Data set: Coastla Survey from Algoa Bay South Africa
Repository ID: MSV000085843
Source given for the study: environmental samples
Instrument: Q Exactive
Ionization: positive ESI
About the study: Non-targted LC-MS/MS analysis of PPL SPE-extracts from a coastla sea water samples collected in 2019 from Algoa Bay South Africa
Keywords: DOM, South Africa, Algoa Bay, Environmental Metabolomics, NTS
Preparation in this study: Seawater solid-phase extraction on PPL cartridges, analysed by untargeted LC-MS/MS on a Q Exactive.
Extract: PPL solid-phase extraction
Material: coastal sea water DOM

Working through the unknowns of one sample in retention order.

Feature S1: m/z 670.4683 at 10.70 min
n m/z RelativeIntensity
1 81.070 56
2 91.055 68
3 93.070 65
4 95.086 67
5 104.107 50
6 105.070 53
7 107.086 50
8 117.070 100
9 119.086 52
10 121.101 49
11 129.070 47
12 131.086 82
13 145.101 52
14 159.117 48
Best ion formula, uncertain: C40H64NO7+.
Assigned peaks: 81.070 C6H9+; 91.055 C7H7+; 93.070 C7H9+; 95.086 C7H11+; 105.070 C8H9+; 107.086 C8H11+; 117.070 C9H9+; 119.086 C9H11+; 129.070 C10H9+; 131.086 C10H11+; 159.117 C12H15+

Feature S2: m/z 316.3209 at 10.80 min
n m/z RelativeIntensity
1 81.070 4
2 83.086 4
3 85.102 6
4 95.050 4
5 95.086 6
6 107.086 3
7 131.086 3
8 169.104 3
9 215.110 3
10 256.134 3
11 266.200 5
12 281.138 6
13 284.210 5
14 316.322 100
Best ion formula, uncertain: C19H42NO2+.

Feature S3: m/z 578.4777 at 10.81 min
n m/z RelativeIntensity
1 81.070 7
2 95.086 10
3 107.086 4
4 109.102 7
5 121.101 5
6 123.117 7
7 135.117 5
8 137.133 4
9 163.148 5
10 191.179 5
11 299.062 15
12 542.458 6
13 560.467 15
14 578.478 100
Losses from the precursor: 2 H2O to 542.458. Low-mass fragments fit 163.148 C12H19+, 137.133 C10H17+, 135.117 C10H15+, 123.117 C9H15+, 109.102 C8H13+, 107.086 C8H11+, 95.086 C7H11+, 81.070 C6H9+.

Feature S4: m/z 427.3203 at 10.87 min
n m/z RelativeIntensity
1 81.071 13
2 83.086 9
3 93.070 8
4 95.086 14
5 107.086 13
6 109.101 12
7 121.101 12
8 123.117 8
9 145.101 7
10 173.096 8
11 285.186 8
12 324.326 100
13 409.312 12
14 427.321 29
Low-mass fragments fit 123.117 C9H15+, 109.101 C8H13+, 107.086 C8H11+, 95.086 C7H11+, 93.070 C7H9+, 83.086 C6H11+, 81.071 C6H9+.

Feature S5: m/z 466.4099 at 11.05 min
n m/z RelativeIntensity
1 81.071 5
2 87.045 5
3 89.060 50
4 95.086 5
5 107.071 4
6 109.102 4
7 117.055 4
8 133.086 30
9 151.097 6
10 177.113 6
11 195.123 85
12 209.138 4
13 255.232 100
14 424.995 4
[M+NH4]+ of C25H52O6; a weak lead is CCCCCCCCCCCCCCCOCCOCCOCCOCCOCCO or something close to it.
Assigned peaks: 81.071 C6H9+; 87.045 C4H7O2+; 95.086 C7H11+; 109.102 C8H13+; 151.097 C6H15O4+; 195.123 C8H19O5+; 209.138 C9H21O5+; 255.232 C16H31O2+
Structure candidates for C25H52O6 [M+NH4]+, most likely first: CCCCCCCCCCCCCCCOCCOCCOCCOCCOCCO, p=0.13; none of these, p=0.87

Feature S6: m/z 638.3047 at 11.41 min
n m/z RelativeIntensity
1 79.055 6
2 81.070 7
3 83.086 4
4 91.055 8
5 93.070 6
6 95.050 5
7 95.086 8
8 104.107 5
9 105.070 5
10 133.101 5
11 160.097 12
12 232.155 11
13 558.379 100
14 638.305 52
Low-mass fragments fit 160.097 C7H14NO3+, 105.070 C8H9+, 95.086 C7H11+, 93.070 C7H9+, 91.055 C7H7+, 81.070 C6H9+, 79.055 C6H7+.

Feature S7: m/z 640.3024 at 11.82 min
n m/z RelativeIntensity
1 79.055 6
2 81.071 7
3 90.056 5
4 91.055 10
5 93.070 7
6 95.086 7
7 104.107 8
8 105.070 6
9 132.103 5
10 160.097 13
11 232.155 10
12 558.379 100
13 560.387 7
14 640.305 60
Low-mass fragments fit 160.097 C7H14NO3+, 105.070 C8H9+, 104.107 C5H14NO+, 95.086 C7H11+, 93.070 C7H9+, 91.055 C7H7+.

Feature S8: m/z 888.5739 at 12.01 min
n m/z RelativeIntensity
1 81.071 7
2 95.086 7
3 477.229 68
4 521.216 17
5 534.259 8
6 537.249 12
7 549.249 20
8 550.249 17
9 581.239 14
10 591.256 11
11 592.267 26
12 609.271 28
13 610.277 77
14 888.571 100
Low-mass fragments fit 95.086 C7H11+, 81.071 C6H9+.

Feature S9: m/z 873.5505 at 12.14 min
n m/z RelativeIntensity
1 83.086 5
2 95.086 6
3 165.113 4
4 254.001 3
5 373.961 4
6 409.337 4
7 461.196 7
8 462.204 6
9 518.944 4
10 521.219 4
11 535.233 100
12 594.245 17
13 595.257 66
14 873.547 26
Likely formula C54H72N4O6 ([M+H]+, ion C54H73N4O6+).

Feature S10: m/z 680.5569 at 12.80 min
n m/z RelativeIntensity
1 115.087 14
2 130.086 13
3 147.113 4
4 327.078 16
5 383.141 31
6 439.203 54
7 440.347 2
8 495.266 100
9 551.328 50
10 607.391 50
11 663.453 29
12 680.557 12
Low-mass fragments fit 130.086 C6H12NO2+, 115.087 C5H11N2O+.

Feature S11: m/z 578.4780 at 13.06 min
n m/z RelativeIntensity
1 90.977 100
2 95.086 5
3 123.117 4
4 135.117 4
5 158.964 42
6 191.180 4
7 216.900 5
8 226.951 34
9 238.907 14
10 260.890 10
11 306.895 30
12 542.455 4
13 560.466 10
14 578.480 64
Best ion formula, uncertain: C35H64NO5+. Much of the strong signal is not assigned to this ion.

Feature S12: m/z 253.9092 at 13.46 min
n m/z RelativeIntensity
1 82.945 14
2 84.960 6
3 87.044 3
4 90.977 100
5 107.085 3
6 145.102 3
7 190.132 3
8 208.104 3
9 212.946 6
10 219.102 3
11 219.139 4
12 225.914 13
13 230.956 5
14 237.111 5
Reads as inorganic or metal-containing ion.

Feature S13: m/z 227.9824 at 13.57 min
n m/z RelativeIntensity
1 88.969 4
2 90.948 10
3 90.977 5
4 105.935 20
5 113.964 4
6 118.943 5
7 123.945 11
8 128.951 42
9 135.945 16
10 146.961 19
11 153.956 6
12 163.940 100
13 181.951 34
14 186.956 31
Reads as inorganic or metal-containing ion.

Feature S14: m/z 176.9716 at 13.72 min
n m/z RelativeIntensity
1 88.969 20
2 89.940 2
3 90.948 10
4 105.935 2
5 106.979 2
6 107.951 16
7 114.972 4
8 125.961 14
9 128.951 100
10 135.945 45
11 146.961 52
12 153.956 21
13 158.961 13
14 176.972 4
Reads as inorganic or metal-containing ion.

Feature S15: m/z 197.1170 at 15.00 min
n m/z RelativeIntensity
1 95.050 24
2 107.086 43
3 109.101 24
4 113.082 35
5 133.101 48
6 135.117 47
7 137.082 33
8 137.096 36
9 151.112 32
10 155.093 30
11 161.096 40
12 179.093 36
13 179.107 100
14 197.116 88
[M+H]+ of C11H16O3; probably Loliolide, CC1(C)CC(O)CC2(C)OC(=O)C=C12 or a near isomer.
Assigned peaks: 95.050 C6H7O+ loss of C5H10O2; 107.086 C8H11+ loss of C3H6O3; 109.101 C8H13+ loss of C3H4O3; 135.117 C10H15+ loss of CH2O3; 137.096 C9H13O+ loss of C2H4O2; 151.112 C10H15O+ loss of CH2O2; 161.096 C11H13O+ loss of 2 H2O; 179.107 C11H15O2+ loss of H2O; 197.116 C11H17O3+ precursor
Structure candidates for C11H16O3 [M+H]+, most likely first: Loliolide, CC1(C)CC(O)CC2(C)OC(=O)C=C12, p=0.40; none of these, p=0.60
